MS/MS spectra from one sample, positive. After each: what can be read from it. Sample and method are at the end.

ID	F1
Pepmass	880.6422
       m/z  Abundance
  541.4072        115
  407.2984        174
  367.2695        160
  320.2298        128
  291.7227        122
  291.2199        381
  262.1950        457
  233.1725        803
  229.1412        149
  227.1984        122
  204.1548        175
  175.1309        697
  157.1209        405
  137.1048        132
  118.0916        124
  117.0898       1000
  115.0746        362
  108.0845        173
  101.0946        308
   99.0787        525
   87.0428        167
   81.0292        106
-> No confident formula. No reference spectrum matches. Retention 560 s.

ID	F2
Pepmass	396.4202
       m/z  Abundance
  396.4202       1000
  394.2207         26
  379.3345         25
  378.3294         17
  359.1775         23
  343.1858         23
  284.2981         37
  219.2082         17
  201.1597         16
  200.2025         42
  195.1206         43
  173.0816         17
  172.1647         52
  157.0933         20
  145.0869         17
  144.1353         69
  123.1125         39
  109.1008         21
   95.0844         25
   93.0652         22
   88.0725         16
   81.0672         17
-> Best ion formula, uncertain: C26H54NO+. A better scan would help confirm this. Retention 563 s.

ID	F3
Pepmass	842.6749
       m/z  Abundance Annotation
  841.0767        166
  840.9045        130
  840.6716        130
  840.5881        162
  840.2532        177
  839.9218        244
  839.5826        118
  838.6031        177
  682.6270        100
  681.6151        570 C46H81O3+
  680.6165       1000 C42H82NO5+
  663.6147        227
  662.6095        498 C42H80NO4+
  365.1320         92
  296.2585        123 C18H34NO2+
  261.2196        137 C18H29O+
  260.2396        110
  228.1963         92 C13H26NO2+
  227.1992        277 C14H27O2+
  157.1206         92
  117.0915        172 C6H13O2+
   87.0422        209
-> Ion C48H92NO10+, likely [M+H]+ of C48H91NO10; structure open. A better scan would help confirm this. Confidence 0.88. Retention 565 s.

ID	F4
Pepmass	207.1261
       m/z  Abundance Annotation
  207.1228       1000 C10H15N4O+ precursor
  166.1127         89
  166.0942        139
  165.1133        602 C8H13N4+ loss of C2H2O
  164.1431         15
  164.1004         19
  153.9897         17
  150.0656         23
  149.0948         14
  148.8805         26
  148.0860        223 C8H10N3+ loss of C2H5NO
  148.0639         17
  127.0808         15
  125.0711         32 C6H9N2O+ loss of C4H6N2
  124.0851        152
   83.0595         79  C4H7N2+
-> Ion C10H15N4O+, likely [M+H]+ of C10H14N4O; structure open. Confidence 0.83. Retention 554 s.

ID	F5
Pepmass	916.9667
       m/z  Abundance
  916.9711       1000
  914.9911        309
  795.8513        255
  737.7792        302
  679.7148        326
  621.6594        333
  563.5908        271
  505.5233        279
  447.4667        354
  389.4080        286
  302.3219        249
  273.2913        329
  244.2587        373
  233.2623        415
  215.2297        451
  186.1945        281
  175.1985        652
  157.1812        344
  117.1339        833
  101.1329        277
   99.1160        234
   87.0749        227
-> Fragments with one fitting formula: 101.1329 C7H17+, 99.1160 C7H15+. No confident formula. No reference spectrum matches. Retention 574 s.

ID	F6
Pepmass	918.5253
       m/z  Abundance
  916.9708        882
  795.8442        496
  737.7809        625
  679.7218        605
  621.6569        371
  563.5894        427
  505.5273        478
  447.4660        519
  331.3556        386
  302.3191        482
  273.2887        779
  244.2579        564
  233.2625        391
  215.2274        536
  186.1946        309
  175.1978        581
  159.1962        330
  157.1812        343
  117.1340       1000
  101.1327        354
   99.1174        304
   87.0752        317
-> Fragments with one fitting formula: 101.1327 C7H17+, 99.1174 C7H15+. No confident formula. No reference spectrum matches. Retention 576 s.

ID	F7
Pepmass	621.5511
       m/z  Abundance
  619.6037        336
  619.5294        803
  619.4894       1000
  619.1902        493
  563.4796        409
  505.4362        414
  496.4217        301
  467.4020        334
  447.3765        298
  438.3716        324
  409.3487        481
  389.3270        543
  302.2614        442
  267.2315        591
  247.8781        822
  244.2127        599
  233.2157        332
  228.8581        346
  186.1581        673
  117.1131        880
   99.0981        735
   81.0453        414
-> Fragments with one fitting formula: 117.1131 C4H13N4+, 81.0453 C4H5N2+. No confident formula. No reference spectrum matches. Retention 572 s.

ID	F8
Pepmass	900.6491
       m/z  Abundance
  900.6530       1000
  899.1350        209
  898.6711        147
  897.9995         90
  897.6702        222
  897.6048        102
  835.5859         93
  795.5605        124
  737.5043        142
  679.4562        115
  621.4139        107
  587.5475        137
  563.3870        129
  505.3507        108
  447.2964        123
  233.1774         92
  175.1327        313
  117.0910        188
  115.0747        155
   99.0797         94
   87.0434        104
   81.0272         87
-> Fragments with one fitting formula: 117.0910 C6H13O2+, 87.0434 C4H7O2+. No confident formula. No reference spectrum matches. Retention 557 s.

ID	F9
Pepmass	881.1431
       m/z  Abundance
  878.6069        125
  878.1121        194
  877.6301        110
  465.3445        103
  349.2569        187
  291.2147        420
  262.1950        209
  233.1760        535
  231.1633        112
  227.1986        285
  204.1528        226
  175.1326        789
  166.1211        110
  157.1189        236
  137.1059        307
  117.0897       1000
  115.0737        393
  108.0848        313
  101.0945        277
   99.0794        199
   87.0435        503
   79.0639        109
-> Fragments with one fitting formula: 87.0435 C4H7O2+. No confident formula. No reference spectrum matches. Retention 559 s.

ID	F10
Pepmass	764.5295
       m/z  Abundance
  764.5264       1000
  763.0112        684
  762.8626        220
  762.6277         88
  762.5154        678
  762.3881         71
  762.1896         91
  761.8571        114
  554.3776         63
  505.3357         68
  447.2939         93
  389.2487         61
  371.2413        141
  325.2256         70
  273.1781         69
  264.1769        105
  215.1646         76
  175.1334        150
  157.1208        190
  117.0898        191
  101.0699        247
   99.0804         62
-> Fragments with one fitting formula: 101.0699 C4H9N2O+, 99.0804 C6H11O+. No confident formula. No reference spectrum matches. Retention 556 s.

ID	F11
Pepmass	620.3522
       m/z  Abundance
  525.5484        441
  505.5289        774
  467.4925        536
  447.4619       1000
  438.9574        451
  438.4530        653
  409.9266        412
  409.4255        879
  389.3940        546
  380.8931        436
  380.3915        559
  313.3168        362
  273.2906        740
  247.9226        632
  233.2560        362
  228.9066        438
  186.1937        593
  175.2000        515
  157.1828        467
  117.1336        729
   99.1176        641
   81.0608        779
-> Fragments with one fitting formula: 99.1176 C7H15+. No confident formula. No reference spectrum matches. Retention 577 s.

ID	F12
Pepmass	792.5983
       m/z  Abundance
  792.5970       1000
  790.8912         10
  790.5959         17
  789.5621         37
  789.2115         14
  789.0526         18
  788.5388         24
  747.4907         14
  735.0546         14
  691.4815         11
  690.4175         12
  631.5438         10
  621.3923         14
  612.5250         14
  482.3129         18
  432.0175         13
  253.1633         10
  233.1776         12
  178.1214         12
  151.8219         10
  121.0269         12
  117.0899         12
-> Best ion formula, uncertain: C44H83NNaO9+. This ion alone may not settle the call. Retention 580 s.

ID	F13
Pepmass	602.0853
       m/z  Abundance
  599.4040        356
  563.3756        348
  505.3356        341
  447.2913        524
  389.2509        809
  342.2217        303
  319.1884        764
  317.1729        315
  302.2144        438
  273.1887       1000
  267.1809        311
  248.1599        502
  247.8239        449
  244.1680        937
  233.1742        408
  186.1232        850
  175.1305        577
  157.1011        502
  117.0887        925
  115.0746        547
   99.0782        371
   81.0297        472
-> Fragments with one fitting formula: 157.1011 C12H13+. No confident formula. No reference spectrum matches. Retention 560 s.

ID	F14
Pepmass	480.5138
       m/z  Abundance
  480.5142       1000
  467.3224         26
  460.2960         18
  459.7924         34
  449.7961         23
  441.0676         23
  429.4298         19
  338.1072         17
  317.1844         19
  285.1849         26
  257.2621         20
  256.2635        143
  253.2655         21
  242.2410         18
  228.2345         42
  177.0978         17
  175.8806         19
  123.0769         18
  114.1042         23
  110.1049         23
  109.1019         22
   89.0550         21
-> Best ion formula, uncertain: C32H66NO+. Retention 565 s.

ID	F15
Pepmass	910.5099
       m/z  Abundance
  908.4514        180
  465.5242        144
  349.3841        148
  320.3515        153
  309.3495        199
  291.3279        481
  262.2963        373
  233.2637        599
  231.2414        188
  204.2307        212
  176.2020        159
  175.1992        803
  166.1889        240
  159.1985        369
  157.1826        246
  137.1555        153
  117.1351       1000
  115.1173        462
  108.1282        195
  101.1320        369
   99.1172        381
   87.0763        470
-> Fragments with one fitting formula: 101.1320 C7H17+, 99.1172 C7H15+. No confident formula. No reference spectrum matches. Retention 576 s.

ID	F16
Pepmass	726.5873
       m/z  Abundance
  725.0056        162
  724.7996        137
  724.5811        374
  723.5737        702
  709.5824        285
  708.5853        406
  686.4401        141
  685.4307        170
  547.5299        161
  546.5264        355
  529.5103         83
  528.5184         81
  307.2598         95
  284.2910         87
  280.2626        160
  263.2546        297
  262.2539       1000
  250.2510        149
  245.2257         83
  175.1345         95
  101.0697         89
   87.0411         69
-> A weak lead: HexCer 36:2;O2, C42H79NO8, [M+H]+. Retention 557 s.

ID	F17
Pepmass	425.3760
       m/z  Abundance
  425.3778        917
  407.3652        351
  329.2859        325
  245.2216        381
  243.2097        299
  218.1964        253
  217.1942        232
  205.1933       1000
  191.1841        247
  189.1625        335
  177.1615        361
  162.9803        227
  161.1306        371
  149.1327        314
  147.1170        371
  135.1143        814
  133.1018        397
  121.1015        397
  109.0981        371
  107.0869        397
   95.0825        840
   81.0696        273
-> Best ion formula, uncertain: C30H49O+. Retention 556 s.

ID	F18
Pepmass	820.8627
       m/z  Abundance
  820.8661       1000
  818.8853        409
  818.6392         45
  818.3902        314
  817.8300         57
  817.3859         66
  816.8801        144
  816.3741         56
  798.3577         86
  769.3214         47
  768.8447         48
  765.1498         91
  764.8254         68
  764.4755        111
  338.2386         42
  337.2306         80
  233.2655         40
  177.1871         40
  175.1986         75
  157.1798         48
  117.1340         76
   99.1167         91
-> Fragments with one fitting formula: 99.1167 C7H15+. No confident formula. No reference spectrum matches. Retention 577 s.

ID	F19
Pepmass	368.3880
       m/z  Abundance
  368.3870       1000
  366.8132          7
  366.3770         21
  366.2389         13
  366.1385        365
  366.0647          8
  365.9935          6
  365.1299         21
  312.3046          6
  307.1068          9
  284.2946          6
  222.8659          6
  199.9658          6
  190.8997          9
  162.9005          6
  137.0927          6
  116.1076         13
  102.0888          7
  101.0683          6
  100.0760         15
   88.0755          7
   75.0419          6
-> Best ion formula, uncertain: C24H50NO+. This spectrum alone may not be enough to confirm it. Retention 568 s.

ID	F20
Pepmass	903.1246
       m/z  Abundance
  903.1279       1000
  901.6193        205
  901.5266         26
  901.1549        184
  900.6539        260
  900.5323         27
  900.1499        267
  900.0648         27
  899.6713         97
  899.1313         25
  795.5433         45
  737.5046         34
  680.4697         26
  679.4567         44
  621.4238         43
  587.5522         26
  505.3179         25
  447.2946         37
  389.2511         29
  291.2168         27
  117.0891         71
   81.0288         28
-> No confident formula. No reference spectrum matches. Retention 556 s.

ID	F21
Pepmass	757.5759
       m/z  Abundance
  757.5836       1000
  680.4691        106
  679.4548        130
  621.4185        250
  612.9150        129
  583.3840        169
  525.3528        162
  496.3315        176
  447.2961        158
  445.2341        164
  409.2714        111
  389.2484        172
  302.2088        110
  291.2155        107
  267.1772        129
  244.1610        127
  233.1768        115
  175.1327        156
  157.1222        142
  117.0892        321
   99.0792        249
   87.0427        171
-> Fragments with one fitting formula: 157.1222 C9H17O2+. No confident formula. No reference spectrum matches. Retention 566 s.

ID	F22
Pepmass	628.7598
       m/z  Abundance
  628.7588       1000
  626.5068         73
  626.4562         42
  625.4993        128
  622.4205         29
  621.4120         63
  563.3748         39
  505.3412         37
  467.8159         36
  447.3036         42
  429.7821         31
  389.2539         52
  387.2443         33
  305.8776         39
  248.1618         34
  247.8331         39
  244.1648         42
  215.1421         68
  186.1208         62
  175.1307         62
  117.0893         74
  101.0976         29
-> Reads as inorganic or metal-containing ion. A better scan would help confirm this. Confidence 0.75. Retention 570 s.

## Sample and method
Organism or sample type: Homo sapiens
Instrument: maXis
Preparation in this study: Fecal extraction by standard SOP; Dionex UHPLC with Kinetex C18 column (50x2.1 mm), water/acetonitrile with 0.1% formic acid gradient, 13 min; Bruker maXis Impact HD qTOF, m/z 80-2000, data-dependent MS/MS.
Material: feces
Title: Danone fermentation study
Accession: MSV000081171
